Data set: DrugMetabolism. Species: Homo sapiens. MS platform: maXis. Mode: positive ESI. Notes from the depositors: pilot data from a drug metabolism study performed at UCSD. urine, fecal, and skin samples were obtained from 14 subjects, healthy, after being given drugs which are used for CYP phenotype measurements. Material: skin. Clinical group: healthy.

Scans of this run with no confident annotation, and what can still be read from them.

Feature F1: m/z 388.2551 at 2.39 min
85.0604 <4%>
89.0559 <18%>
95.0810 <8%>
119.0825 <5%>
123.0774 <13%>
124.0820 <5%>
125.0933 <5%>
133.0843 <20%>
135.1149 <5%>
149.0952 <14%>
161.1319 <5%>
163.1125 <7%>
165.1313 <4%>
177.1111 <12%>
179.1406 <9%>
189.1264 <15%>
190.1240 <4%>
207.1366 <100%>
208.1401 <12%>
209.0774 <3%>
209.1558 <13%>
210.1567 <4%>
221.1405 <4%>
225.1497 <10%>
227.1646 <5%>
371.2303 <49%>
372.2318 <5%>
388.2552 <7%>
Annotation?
Likely Octaethylene glycol, OCCOCCOCCOCCOCCOCCOCCOCCO (C16H34O9, [M+NH4]+). Class: Organooxygen compounds.
Structure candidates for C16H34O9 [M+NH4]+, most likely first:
Octaethylene glycol, OCCOCCOCCOCCOCCOCCOCCOCCO 80%
something else 20%
Assigned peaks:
388.2552 C16H38NO9+ (precursor)
227.1646 C13H23O3+
225.1497 C13H21O3+
207.1366 C13H19O2+
189.1264 C13H17O+
179.1406 C12H19O+
177.1111 C8H17O4+
163.1125 C11H15O+
161.1319 C12H17+
149.0952 C10H13O+
135.1149 C10H15+
133.0843 C6H13O3+

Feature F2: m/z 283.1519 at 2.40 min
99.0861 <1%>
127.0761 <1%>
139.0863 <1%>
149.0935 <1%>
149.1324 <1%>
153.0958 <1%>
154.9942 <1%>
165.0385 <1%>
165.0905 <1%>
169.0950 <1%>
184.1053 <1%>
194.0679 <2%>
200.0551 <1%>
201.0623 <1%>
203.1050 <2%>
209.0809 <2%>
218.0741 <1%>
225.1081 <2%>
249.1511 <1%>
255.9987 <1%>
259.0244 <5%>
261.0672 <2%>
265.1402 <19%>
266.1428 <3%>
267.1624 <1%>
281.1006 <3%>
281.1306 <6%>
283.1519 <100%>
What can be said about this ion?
Best ion formula, uncertain: C15H23O5+. This scan alone may not settle the call.
Structure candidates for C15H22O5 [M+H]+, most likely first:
artemisinin, CC1CCC2C(C)C(=O)OC3OC4(C)CCC1C32OO4 11%
11-O-debenzoyltashironin, CC1CCC2(O)C13CC(=O)C1(C)C(O)(OCC21C)C3O 5%
C=C1C(O)OC2OC3(C)CCC4C(C)CCC1C24OO3 4%
something else 80%
Assigned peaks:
283.1519 C15H23O5+ (precursor)
265.1402 C15H21O4+ loss of H2O
209.0809 C11H13O4+ loss of C4H10O
203.1050 C13H15O2+ loss of C2H8O3
165.0905 C10H13O2+
149.1324 C11H17+
127.0761 C7H11O2+

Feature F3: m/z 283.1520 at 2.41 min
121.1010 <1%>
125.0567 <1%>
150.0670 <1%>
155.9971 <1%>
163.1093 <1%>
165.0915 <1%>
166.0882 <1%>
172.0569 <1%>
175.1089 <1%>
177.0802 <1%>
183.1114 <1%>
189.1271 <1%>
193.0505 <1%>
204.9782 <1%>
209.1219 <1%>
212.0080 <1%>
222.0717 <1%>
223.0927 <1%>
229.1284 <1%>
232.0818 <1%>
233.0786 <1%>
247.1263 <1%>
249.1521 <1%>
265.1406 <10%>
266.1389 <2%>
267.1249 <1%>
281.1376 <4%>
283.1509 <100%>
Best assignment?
Best ion formula, uncertain: C15H23O5+. This scan alone may not settle the call.
Structure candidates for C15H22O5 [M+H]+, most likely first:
artemisinin, CC1CCC2C(C)C(=O)OC3OC4(C)CCC1C32OO4 11%
11-O-debenzoyltashironin, CC1CCC2(O)C13CC(=O)C1(C)C(O)(OCC21C)C3O 5%
C=C1C(O)OC2OC3(C)CCC4C(C)CCC1C24OO3 4%
something else 80%
Assigned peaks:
283.1509 C15H23O5+ (precursor)
265.1406 C15H21O4+ loss of H2O
189.1271 C13H17O+ loss of C2H6O4
165.0915 C10H13O2+
163.1093 C11H15O+
121.1010 C9H13+

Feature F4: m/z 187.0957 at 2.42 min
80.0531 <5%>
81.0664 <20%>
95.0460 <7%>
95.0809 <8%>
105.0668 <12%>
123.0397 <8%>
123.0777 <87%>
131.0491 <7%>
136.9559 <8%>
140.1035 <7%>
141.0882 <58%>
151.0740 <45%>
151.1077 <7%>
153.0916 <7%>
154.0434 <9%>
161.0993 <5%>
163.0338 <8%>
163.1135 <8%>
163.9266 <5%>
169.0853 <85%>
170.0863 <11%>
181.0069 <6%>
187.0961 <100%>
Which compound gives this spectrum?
Ion formula C9H15O4+; adduct and structure open. This scan alone may not settle the call.

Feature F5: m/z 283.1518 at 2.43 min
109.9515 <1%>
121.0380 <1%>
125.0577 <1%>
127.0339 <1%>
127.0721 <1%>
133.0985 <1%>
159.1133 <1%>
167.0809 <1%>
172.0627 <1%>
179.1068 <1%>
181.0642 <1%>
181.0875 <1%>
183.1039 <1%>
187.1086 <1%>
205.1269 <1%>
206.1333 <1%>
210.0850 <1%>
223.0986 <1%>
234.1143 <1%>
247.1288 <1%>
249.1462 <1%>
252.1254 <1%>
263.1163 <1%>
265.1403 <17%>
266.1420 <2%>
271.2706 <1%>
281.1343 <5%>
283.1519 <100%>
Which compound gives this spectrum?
Best ion formula, uncertain: C15H23O5+. This scan alone may not settle the call.
Structure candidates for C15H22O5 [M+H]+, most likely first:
artemisinin, CC1CCC2C(C)C(=O)OC3OC4(C)CCC1C32OO4 11%
11-O-debenzoyltashironin, CC1CCC2(O)C13CC(=O)C1(C)C(O)(OCC21C)C3O 5%
C=C1C(O)OC2OC3(C)CCC4C(C)CCC1C24OO3 4%
something else 80%
Assigned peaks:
283.1519 C15H23O5+ (precursor)
265.1403 C15H21O4+ loss of H2O
179.1068 C11H15O2+
125.0577 C7H9O2+

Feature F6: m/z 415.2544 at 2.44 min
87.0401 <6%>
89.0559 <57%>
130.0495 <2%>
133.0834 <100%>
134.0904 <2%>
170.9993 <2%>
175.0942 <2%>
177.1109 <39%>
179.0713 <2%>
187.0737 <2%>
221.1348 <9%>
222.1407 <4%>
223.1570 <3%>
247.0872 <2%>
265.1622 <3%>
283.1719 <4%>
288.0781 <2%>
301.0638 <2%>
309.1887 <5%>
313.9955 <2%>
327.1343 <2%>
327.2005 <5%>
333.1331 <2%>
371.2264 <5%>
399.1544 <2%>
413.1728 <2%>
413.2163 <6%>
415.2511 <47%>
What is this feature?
Ion formula C18H39O10+; adduct and structure open. This scan alone may not settle the call. Some main peaks are unassigned, so the spectrum may be mixed.

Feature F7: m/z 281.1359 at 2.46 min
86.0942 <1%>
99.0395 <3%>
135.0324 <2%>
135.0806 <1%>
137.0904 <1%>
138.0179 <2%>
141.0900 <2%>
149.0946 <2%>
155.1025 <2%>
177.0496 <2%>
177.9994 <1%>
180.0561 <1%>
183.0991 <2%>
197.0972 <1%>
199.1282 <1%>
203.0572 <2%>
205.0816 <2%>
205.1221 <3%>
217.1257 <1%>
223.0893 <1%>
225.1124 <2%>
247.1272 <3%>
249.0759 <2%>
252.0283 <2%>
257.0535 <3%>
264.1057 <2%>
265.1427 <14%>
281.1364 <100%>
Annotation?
Best ion formula, uncertain: C15H21O5+. This scan alone may not settle the call.

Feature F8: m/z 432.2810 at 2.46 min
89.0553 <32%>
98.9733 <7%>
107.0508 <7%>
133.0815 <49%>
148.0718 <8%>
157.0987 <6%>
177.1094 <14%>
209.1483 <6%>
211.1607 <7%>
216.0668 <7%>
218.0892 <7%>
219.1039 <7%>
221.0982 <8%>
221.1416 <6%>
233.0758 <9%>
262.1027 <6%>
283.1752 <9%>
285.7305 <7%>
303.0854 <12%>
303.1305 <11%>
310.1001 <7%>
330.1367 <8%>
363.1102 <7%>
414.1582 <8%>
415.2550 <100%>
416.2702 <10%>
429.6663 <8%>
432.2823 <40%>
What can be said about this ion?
Ion formula C18H42NO10+; adduct and structure open. Another ion of the same compound would help confirm this.

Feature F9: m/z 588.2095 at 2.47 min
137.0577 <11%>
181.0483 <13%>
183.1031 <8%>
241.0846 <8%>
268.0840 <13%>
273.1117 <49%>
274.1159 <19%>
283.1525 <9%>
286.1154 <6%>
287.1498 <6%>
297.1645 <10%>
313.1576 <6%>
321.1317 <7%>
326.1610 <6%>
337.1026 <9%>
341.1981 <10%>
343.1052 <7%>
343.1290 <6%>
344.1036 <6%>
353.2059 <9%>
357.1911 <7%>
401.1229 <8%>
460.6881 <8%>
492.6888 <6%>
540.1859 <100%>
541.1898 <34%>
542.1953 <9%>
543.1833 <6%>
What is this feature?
Candidate ion formulas, none certain: C29H34NO12+ 0.17.

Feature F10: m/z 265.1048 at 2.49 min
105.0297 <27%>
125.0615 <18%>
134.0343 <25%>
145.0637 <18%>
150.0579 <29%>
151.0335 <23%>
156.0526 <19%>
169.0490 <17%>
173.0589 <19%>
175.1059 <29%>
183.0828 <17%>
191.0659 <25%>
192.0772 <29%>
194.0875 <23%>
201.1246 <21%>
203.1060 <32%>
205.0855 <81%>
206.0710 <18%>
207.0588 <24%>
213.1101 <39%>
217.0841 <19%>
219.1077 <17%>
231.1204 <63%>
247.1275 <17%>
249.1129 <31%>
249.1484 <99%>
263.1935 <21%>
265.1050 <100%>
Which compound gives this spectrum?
Ion formula C14H17O5+; adduct and structure open. This scan alone may not settle the call.

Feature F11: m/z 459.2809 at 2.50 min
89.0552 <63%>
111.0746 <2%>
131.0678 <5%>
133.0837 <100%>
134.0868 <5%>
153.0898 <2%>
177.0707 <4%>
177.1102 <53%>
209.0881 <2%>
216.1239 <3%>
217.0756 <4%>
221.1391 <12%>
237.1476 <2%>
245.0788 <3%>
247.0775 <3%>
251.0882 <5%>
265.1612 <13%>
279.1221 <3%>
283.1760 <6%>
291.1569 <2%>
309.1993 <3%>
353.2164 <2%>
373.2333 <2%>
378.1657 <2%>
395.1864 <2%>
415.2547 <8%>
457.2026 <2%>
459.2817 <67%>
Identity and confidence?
[M+H]+ of C20H42O11; best candidate, uncertain: decaethylene glycol, OCCOCCOCCOCCOCCOCCOCCOCCOCCOCCO. Class: Organooxygen compounds.
Structure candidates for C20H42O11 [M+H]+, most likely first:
decaethylene glycol, OCCOCCOCCOCCOCCOCCOCCOCCOCCOCCO 62%
something else 38%
Assigned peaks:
459.2817 C20H43O11+ (precursor)
415.2547 C18H39O10+ loss of C2H4O
283.1760 C12H27O7+
265.1612 C12H25O6+
251.0882 C13H15O5+
221.1391 C10H21O5+
177.1102 C8H17O4+
133.0837 C6H13O3+

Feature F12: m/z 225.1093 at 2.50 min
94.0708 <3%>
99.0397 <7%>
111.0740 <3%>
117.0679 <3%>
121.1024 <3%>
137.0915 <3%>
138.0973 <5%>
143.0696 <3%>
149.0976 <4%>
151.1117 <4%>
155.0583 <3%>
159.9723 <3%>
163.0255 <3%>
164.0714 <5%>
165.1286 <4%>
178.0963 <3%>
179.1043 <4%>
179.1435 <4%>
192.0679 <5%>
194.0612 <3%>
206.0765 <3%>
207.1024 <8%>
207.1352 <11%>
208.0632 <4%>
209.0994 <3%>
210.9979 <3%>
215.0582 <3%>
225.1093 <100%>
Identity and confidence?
Ion formula C10H18NaO4+; adduct and structure open. Another ion of the same compound would help confirm this.

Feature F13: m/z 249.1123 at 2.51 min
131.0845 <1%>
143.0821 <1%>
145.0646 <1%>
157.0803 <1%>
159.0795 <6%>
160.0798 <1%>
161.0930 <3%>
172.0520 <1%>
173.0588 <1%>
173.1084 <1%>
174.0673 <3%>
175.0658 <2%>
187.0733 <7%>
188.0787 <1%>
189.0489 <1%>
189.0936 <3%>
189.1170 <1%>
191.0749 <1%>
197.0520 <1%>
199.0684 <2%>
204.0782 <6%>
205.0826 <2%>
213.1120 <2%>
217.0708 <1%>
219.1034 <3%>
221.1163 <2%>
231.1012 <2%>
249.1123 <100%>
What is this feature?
Ion formula C14H17O4+; adduct and structure open.

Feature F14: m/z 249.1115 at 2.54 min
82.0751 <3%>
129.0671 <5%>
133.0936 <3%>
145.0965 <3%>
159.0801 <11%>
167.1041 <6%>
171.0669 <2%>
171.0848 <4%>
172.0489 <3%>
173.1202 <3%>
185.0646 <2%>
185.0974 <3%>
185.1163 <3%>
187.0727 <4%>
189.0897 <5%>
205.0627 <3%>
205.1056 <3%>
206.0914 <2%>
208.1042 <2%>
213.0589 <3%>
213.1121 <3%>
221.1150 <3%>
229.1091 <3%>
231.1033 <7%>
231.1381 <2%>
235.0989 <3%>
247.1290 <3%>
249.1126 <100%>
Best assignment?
Best ion formula, uncertain: C14H17O4+.

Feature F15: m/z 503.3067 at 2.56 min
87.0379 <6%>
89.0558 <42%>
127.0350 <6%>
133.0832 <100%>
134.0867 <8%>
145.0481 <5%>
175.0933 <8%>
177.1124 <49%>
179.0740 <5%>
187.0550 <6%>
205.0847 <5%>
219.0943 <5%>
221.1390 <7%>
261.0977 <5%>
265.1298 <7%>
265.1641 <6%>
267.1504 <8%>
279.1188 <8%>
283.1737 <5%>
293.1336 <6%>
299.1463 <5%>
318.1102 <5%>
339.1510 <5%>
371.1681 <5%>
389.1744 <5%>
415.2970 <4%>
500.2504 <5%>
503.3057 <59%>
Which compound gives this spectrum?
Ion formula C22H47O12+; adduct and structure open. Some main peaks are unassigned, so the spectrum may be mixed.
